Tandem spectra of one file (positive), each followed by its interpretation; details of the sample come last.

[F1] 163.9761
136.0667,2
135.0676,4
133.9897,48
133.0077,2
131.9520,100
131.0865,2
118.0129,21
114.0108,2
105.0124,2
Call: Reads as inorganic or metal-containing ion. This scan alone may not settle the call. RT = 17.9 min

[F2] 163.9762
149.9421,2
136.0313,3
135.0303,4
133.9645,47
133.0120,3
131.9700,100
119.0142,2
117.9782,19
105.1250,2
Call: Reads as inorganic or metal-containing ion. This scan alone may not settle the call. RT = 17.9 min

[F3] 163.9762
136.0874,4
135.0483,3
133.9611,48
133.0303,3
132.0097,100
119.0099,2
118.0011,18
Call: Reads as inorganic or metal-containing ion. This scan alone may not settle the call. RT = 18.0 min

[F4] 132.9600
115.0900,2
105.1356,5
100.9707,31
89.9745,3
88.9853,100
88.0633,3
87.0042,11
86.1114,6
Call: Reads as inorganic or metal-containing ion. RT = 18.0 min

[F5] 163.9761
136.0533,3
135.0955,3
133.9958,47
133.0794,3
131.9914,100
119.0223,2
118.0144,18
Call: Reads as inorganic or metal-containing ion. This scan alone may not settle the call. RT = 18.0 min

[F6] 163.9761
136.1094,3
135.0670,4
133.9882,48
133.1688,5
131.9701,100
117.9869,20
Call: Reads as inorganic or metal-containing ion. This scan alone may not settle the call. RT = 18.0 min

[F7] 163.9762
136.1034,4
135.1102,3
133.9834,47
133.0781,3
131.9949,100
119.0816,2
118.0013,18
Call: Reads as inorganic or metal-containing ion. This scan alone may not settle the call. RT = 18.0 min

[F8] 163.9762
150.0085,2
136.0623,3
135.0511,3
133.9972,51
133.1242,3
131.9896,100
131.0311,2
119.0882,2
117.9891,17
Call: Reads as inorganic or metal-containing ion. This scan alone may not settle the call. RT = 18.0 min

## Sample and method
Sample origin: Homo sapiens
MS platform: LTQ Orbitrap Velos (Thermo Scientific)
Material: maternal plasma
Dataset: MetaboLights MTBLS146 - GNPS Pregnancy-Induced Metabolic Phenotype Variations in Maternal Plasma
